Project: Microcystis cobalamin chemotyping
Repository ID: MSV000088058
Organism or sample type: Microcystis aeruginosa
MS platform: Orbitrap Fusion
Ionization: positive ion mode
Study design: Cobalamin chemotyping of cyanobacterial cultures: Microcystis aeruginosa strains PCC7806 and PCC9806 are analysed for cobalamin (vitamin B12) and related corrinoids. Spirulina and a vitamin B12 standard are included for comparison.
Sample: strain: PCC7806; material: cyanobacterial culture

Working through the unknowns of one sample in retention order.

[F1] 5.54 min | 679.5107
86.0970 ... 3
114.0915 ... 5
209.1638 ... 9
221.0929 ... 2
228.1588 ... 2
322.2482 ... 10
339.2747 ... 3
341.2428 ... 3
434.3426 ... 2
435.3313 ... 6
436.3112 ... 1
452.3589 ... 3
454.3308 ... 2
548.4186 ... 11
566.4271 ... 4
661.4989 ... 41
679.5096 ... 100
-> Best ion formula, uncertain: C36H67N6O6+.
Peaks:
m/z 86.0970 C5H12N+
m/z 114.0915 C6H12NO+
m/z 209.1638 C10H19N5+•
m/z 228.1588 C12H22NO3+
m/z 322.2482 C18H32N3O2+
m/z 339.2747 C18H35N4O2+
m/z 341.2428 C18H33N2O4+
m/z 452.3589 C24H46N5O3+
m/z 566.4271 C30H56N5O5+
m/z 679.5096 precursor

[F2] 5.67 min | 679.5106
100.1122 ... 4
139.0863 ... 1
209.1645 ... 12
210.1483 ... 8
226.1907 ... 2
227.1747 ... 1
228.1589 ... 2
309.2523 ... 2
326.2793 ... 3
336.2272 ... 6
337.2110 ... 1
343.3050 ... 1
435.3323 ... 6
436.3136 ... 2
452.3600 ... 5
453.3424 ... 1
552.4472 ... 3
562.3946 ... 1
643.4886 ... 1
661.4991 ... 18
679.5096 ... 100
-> Best ion formula, uncertain: C36H67N6O6+.
Peaks:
m/z 100.1122 C6H14N+
m/z 209.1645 C12H21N2O+
m/z 210.1483 C12H20NO2+
m/z 226.1907 C12H24N3O+
m/z 227.1747 C12H23N2O2+
m/z 228.1589 C12H22NO3+
m/z 309.2523 C16H31N5O+•
m/z 336.2272 C16H28N6O2+•
m/z 435.3323 C24H43N4O3+
m/z 436.3136 C19H42N5O6+
m/z 452.3600 C24H46N5O3+
m/z 453.3424 C24H45N4O4+
m/z 552.4472 C30H58N5O4+
m/z 679.5096 precursor

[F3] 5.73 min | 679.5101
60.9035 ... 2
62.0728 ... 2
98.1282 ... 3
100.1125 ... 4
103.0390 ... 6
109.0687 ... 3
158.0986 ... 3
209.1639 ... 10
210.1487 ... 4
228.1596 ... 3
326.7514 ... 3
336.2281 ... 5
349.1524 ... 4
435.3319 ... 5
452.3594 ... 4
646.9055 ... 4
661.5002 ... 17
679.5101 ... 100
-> Tentatively O=C1CCCCC(=O)NCCCCCCNC(=O)CCCCC(=O)NCCCCCCNC(=O)CCCCC(=O)NCCCCCCN1 (C36H66N6O6, [M+H]+). A better scan would help confirm this.
Peaks:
m/z 100.1125 C6H14N+
m/z 103.0390 C4H7O3+
m/z 209.1639 C10H19N5+•
m/z 210.1487 C12H20NO2+
m/z 228.1596 C12H22NO3+
m/z 336.2281 C18H30N3O3+
m/z 349.1524 C18H23NO6+•
m/z 435.3319 C24H43N4O3+
m/z 452.3594 C24H46N5O3+
m/z 661.5002 C36H65N6O5+ (loss of H2O)
m/z 679.5101 precursor
Candidates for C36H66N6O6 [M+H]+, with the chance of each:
O=C1CCCCC(=O)NCCCCCCNC(=O)CCCCC(=O)NCCCCCCNC(=O)CCCCC(=O)NCCCCCCN1 (54%)
not listed (46%)

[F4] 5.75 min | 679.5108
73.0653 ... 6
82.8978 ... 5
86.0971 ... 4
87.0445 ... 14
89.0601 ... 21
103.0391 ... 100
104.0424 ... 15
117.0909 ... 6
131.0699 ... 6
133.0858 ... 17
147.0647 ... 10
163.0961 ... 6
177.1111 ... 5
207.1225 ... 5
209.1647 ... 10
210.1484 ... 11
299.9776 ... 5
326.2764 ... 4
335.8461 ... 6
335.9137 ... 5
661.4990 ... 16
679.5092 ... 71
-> Tentatively O=C1CCCCC(=O)NCCCCCCNC(=O)CCCCC(=O)NCCCCCCNC(=O)CCCCC(=O)NCCCCCCN1 (C36H66N6O6, [M+H]+). A better scan would help confirm this.
Peaks:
m/z 73.0653 C4H9O+
m/z 86.0971 C5H12N+
m/z 87.0445 C4H7O2+
m/z 103.0391 C4H7O3+
m/z 117.0909 C6H13O2+
m/z 131.0699 C6H11O3+
m/z 147.0647 C6H11O4+
m/z 163.0961 C7H15O4+
m/z 207.1225 C9H19O5+
m/z 209.1647 C12H21N2O+
m/z 210.1484 C12H20NO2+
m/z 679.5092 precursor
Candidates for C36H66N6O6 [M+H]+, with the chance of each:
O=C1CCCCC(=O)NCCCCCCNC(=O)CCCCC(=O)NCCCCCCNC(=O)CCCCC(=O)NCCCCCCN1 (54%)
not listed (46%)

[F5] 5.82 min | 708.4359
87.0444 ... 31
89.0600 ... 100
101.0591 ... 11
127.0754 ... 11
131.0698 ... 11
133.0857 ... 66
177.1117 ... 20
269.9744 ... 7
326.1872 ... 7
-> Ion C31H66NO16+, likely [M+NH4]+ of C31H62O16; structure open.
Peaks:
m/z 87.0444 C4H7O2+
m/z 89.0600 C4H9O2+
m/z 101.0591 C5H9O2+
m/z 127.0754 C7H11O2+
m/z 131.0698 C6H11O3+
m/z 133.0857 C6H13O3+
m/z 177.1117 C8H17O4+
Candidates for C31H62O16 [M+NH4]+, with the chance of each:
CCOC(=O)CCOCCOCCOCCOCCOCCOCCOCCOCCOCCOCCOCCOCCOCCO (in silico) (14%)
OCCOCCOCCOCCOCCOCCOCCOCCOCCOCCOCCOCCOCCOCCOCC1CO1 (4%)
CCC(=O)OCCOCCOCCOCCOCCOCCOCCOCCOCCOCCOCCOCCOCCOCCO (in silico) (3%)
not listed (79%)

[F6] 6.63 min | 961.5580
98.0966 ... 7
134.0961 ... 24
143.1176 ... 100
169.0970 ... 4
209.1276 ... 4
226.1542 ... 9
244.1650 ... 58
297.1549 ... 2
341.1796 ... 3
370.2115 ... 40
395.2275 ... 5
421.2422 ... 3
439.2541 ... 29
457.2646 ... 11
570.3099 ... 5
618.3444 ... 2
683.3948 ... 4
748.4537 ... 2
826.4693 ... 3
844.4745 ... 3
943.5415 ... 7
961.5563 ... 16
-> Best ion formula, uncertain: C47H77N8O13+. Another ion of the same compound would help confirm this.
Peaks:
m/z 98.0966 C6H12N+
m/z 134.0961 C9H12N+
m/z 143.1176 C7H15N2O+
m/z 226.1542 C11H20N3O2+
m/z 244.1650 C11H22N3O3+
m/z 370.2115 C19H26N6O2+•
m/z 395.2275 C18H35O9+
m/z 570.3099 C21H44N7O11+
m/z 683.3948 C27H55N8O12+
m/z 961.5563 precursor

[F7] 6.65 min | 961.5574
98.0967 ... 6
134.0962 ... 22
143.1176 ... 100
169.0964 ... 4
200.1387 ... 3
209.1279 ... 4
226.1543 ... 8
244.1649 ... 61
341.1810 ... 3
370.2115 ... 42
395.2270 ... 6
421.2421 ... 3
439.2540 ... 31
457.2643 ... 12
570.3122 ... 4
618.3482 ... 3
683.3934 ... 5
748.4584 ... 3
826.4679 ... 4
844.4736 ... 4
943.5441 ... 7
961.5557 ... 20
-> Best ion formula, uncertain: C47H77N8O13+. Another ion of the same compound would help confirm this.
Peaks:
m/z 98.0967 C6H12N+
m/z 134.0962 C9H12N+
m/z 143.1176 C7H15N2O+
m/z 226.1543 C11H20N3O2+
m/z 244.1649 C11H22N3O3+
m/z 370.2115 C19H26N6O2+•
m/z 395.2270 C18H35O9+
m/z 683.3934 C27H55N8O12+
m/z 961.5557 precursor

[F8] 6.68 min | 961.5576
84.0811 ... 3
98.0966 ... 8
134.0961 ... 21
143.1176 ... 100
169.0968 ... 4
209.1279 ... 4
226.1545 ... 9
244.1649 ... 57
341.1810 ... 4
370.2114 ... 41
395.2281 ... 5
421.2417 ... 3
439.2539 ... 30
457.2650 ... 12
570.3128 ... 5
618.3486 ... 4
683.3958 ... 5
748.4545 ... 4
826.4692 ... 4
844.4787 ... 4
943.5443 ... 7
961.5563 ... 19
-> Best ion formula, uncertain: C47H77N8O13+. Another ion of the same compound would help confirm this.
Peaks:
m/z 98.0966 C6H12N+
m/z 134.0961 C9H12N+
m/z 143.1176 C7H15N2O+
m/z 209.1279 C11H17N2O2+
m/z 226.1545 C11H20N3O2+
m/z 244.1649 C11H22N3O3+
m/z 370.2114 C19H26N6O2+•
m/z 439.2539 C20H39O10+
m/z 961.5563 precursor

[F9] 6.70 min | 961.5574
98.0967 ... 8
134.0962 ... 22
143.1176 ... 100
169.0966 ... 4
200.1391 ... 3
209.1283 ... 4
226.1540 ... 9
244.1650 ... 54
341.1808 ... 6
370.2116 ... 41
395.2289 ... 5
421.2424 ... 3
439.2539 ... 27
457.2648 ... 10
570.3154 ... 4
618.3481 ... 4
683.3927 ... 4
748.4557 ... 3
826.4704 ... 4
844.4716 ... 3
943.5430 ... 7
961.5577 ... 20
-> Best ion formula, uncertain: C47H77N8O13+. Another ion of the same compound would help confirm this.
Peaks:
m/z 98.0967 C6H12N+
m/z 134.0962 C9H12N+
m/z 143.1176 C7H15N2O+
m/z 169.0966 C8H13N2O2+
m/z 209.1283 C11H17N2O2+
m/z 244.1650 C11H22N3O3+
m/z 341.1808 C14H29O9+
m/z 439.2539 C20H39O10+
m/z 683.3927 C27H55N8O12+
m/z 961.5577 precursor

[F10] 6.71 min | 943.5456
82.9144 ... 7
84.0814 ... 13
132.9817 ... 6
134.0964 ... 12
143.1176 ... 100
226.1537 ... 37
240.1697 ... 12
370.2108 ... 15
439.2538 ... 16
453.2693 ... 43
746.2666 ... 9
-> Ion C47H75N8O12+, likely [M+H]+ of C47H74N8O12; structure open.
Peaks:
m/z 84.0814 C5H10N+
m/z 134.0964 C9H12N+
m/z 143.1176 C7H15N2O+
m/z 226.1537 C9H18N6O+•
m/z 240.1697 C10H20N6O+•
m/z 439.2538 C20H39O10+
m/z 453.2693 C21H41O10+

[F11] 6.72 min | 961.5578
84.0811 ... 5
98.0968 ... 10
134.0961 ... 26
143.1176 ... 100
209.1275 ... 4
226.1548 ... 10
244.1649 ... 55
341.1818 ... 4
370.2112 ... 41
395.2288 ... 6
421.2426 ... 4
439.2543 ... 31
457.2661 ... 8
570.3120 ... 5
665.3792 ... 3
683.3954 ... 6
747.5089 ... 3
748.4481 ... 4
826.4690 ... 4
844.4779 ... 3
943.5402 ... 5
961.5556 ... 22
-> Best ion formula, uncertain: C47H77N8O13+. Another ion of the same compound would help confirm this.
Peaks:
m/z 84.0811 C5H10N+
m/z 98.0968 C6H12N+
m/z 134.0961 C9H12N+
m/z 143.1176 C7H15N2O+
m/z 226.1548 C11H20N3O2+
m/z 244.1649 C11H22N3O3+
m/z 370.2112 C19H26N6O2+•
m/z 961.5556 precursor

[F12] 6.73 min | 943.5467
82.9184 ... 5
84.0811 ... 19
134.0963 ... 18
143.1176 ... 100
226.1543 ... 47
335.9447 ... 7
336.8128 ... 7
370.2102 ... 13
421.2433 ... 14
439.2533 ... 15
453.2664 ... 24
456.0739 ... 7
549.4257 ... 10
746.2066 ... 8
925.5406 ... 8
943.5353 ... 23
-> Ion C47H75N8O12+, likely [M+H]+ of C47H74N8O12; structure open.
Peaks:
m/z 84.0811 C5H10N+
m/z 134.0963 C9H12N+
m/z 143.1176 C7H15N2O+
m/z 226.1543 C11H20N3O2+
m/z 370.2102 C18H30N2O6+•
m/z 421.2433 C20H37O9+
m/z 439.2533 C20H39O10+
m/z 549.4257 C32H57N2O5+
m/z 925.5406 C47H73N8O11+ (loss of H2O)

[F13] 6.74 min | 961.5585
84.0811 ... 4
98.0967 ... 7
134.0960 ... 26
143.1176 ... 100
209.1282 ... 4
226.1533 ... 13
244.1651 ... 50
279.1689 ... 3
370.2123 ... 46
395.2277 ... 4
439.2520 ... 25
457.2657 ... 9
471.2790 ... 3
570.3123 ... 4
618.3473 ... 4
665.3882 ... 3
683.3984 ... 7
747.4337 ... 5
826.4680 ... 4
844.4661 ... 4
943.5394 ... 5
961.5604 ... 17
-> Best ion formula, uncertain: C47H77N8O13+. Another ion of the same compound would help confirm this.
Peaks:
m/z 84.0811 C5H10N+
m/z 98.0967 C6H12N+
m/z 134.0960 C9H12N+
m/z 143.1176 C7H15N2O+
m/z 226.1533 C9H18N6O+•
m/z 244.1651 C11H22N3O3+
m/z 370.2123 C21H28N3O3+
m/z 395.2277 C18H35O9+
m/z 439.2520 C16H35N6O8+
m/z 961.5604 precursor

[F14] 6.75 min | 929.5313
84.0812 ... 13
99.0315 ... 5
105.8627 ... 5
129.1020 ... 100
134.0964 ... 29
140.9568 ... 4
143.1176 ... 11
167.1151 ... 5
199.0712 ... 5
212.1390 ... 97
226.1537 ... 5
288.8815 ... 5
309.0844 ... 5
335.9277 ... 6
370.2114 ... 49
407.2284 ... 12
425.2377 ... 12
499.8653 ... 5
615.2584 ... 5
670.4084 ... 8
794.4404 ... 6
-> Ion C46H73N8O12+, likely [M+H]+ of C46H72N8O12; structure open.
Peaks:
m/z 84.0812 C5H10N+
m/z 129.1020 C6H13N2O+
m/z 134.0964 C9H12N+
m/z 143.1176 C7H15N2O+
m/z 199.0712 C8H11N2O4+
m/z 212.1390 C10H18N3O2+
m/z 309.0844 C13H9N8O2+
m/z 370.2114 C19H26N6O2+•
m/z 425.2377 C19H37O10+
Candidates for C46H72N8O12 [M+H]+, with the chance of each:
CCCCCC(=O)NC(CC(=O)O)C(=O)NC1C(=O)NC(CCCCN)C(=O)NC2CCC(O)N(C2=O)C(C(C)CC)C(=O)N(C)C(Cc2ccccc2)C(=O)NC(C(C)C)C(=O)OC1C (in silico) (14%)
Cyanopeptolin B, CCCCCC(=O)NC(CC(=O)O)C(=O)NC1C(O)=NC(CCCCN)C(O)=NC2CCC(O)N(C2=O)C(CC(C)C)C(=O)N(C)C(Cc2ccccc2)C(O)=NC(C(C)C)C(=O)OC1C (12%)
not listed (74%)

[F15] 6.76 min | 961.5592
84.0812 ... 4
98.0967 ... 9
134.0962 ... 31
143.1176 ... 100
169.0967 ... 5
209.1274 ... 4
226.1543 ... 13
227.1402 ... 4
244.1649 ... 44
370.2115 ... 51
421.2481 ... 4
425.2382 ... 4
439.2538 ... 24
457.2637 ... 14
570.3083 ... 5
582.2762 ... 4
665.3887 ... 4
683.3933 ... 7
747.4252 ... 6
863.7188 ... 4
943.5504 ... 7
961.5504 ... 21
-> Best ion formula, uncertain: C47H77N8O13+. Another ion of the same compound would help confirm this.
Peaks:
m/z 84.0812 C5H10N+
m/z 98.0967 C6H12N+
m/z 134.0962 C9H12N+
m/z 143.1176 C7H15N2O+
m/z 169.0967 C8H13N2O2+
m/z 226.1543 C11H20N3O2+
m/z 244.1649 C11H22N3O3+
m/z 370.2115 C19H26N6O2+•
m/z 425.2382 C19H37O10+
m/z 439.2538 C20H39O10+
m/z 570.3083 C21H44N7O11+
m/z 683.3933 C27H55N8O12+
m/z 747.4252 C32H59N8O12+
m/z 943.5504 C47H75N8O12+ (loss of H2O)
m/z 961.5504 precursor

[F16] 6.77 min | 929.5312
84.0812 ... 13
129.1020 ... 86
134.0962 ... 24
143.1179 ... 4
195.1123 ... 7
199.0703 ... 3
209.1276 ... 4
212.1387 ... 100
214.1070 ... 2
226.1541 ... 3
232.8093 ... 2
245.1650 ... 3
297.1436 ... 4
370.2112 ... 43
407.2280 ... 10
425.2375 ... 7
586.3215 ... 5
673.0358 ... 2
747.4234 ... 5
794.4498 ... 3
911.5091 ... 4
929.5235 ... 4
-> Ion C46H73N8O12+, likely [M+H]+ of C46H72N8O12; structure open.
Peaks:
m/z 84.0812 C5H10N+
m/z 129.1020 C6H13N2O+
m/z 134.0962 C9H12N+
m/z 195.1123 C10H15N2O2+
m/z 212.1387 C10H18N3O2+
m/z 370.2112 C19H26N6O2+•
m/z 425.2375 C19H37O10+
m/z 929.5235 precursor
Candidates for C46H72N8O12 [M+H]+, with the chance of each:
CCCCCC(=O)NC(CC(=O)O)C(=O)NC1C(=O)NC(CCCCN)C(=O)NC2CCC(O)N(C2=O)C(C(C)CC)C(=O)N(C)C(Cc2ccccc2)C(=O)NC(C(C)C)C(=O)OC1C (in silico) (14%)
Cyanopeptolin B, CCCCCC(=O)NC(CC(=O)O)C(=O)NC1C(O)=NC(CCCCN)C(O)=NC2CCC(O)N(C2=O)C(CC(C)C)C(=O)N(C)C(Cc2ccccc2)C(O)=NC(C(C)C)C(=O)OC1C (12%)
not listed (74%)

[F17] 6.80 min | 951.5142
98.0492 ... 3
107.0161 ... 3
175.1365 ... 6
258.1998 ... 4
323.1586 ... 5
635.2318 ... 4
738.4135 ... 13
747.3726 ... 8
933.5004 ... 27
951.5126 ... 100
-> Best ion formula, uncertain: C46H72N8NaO12+. Another ion of the same compound would help confirm this.

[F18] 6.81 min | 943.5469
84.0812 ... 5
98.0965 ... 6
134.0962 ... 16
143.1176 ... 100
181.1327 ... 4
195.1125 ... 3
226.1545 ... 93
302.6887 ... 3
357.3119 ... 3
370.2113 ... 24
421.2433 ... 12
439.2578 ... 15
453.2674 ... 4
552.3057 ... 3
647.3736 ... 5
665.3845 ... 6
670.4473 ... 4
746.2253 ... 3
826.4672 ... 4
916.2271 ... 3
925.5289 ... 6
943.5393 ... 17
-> Ion C47H75N8O12+, likely [M+H]+ of C47H74N8O12; structure open. Class: Peptidomimetics.
Peaks:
m/z 84.0812 C5H10N+
m/z 98.0965 C6H12N+
m/z 134.0962 C9H12N+
m/z 143.1176 C7H15N2O+
m/z 226.1545 C11H20N3O2+
m/z 370.2113 C19H26N6O2+•
m/z 421.2433 C20H37O9+
m/z 453.2674 C17H37N6O8+
m/z 943.5393 precursor

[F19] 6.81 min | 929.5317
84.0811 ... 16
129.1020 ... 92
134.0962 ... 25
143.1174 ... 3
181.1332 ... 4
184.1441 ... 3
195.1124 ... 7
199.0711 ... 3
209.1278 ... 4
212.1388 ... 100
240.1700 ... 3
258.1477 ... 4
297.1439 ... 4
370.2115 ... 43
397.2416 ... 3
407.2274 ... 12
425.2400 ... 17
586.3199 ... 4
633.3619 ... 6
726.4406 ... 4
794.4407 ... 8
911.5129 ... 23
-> Ion C46H73N8O12+, likely [M+H]+ of C46H72N8O12; structure open. Class: Peptidomimetics.
Peaks:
m/z 84.0811 C5H10N+
m/z 129.1020 C6H13N2O+
m/z 134.0962 C9H12N+
m/z 195.1124 C10H15N2O2+
m/z 212.1388 C10H18N3O2+
m/z 370.2115 C19H26N6O2+•
m/z 407.2274 C19H35O9+
m/z 586.3199 C25H44N7O9+
Candidates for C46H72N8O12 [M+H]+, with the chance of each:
CCCCCC(=O)NC(CC(=O)O)C(=O)NC1C(=O)NC(CCCCN)C(=O)NC2CCC(O)N(C2=O)C(C(C)CC)C(=O)N(C)C(Cc2ccccc2)C(=O)NC(C(C)C)C(=O)OC1C (in silico) (14%)
Cyanopeptolin B, CCCCCC(=O)NC(CC(=O)O)C(=O)NC1C(O)=NC(CCCCN)C(O)=NC2CCC(O)N(C2=O)C(CC(C)C)C(=O)N(C)C(Cc2ccccc2)C(O)=NC(C(C)C)C(=O)OC1C (12%)
not listed (74%)

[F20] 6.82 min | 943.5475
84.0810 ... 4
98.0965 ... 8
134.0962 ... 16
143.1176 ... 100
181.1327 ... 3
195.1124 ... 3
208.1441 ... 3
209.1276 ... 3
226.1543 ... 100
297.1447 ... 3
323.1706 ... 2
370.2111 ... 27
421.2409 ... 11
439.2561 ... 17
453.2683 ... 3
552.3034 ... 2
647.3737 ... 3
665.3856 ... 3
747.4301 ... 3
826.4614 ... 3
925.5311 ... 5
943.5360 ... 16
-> Ion C47H75N8O12+, likely [M+H]+ of C47H74N8O12; structure open. Class: Peptidomimetics.
Peaks:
m/z 84.0810 C5H10N+
m/z 98.0965 C6H12N+
m/z 134.0962 C9H12N+
m/z 143.1176 C7H15N2O+
m/z 226.1543 C11H20N3O2+
m/z 421.2409 C16H33N6O7+

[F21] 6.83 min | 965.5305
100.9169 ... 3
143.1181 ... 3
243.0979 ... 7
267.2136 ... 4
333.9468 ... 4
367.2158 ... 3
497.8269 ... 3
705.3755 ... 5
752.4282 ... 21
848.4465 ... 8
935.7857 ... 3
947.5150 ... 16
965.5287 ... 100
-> Ion C47H74N8NaO12+, likely [M+Na]+ of C47H74N8O12; structure open. Another ion of the same compound would help confirm this.
Peaks:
m/z 143.1181 C7H15N2O+
m/z 243.0979 C10H15N2O5+
m/z 267.2136 C9H27N6O3+
m/z 848.4465 C45H62N5O11+
m/z 965.5287 precursor

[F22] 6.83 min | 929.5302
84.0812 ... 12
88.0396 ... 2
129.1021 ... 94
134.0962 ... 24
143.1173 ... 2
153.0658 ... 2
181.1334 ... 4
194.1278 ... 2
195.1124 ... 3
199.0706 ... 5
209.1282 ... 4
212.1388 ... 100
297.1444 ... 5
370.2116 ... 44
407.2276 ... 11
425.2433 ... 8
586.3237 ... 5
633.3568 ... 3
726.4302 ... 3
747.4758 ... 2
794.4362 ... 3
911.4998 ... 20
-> Ion C46H73N8O12+, likely [M+H]+ of C46H72N8O12; structure open. Class: Peptidomimetics.
Peaks:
m/z 84.0812 C5H10N+
m/z 129.1021 C6H13N2O+
m/z 134.0962 C9H12N+
m/z 199.0706 C8H11N2O4+
m/z 209.1282 C11H17N2O2+
m/z 212.1388 C10H18N3O2+
m/z 297.1444 C14H21N2O5+
m/z 407.2276 C19H35O9+
m/z 425.2433 C25H33N2O4+
m/z 911.4998 C46H69N7O12+•
Candidates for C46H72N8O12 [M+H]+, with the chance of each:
CCCCCC(=O)NC(CC(=O)O)C(=O)NC1C(=O)NC(CCCCN)C(=O)NC2CCC(O)N(C2=O)C(C(C)CC)C(=O)N(C)C(Cc2ccccc2)C(=O)NC(C(C)C)C(=O)OC1C (in silico) (14%)
Cyanopeptolin B, CCCCCC(=O)NC(CC(=O)O)C(=O)NC1C(O)=NC(CCCCN)C(O)=NC2CCC(O)N(C2=O)C(CC(C)C)C(=O)N(C)C(Cc2ccccc2)C(O)=NC(C(C)C)C(=O)OC1C (12%)
not listed (74%)
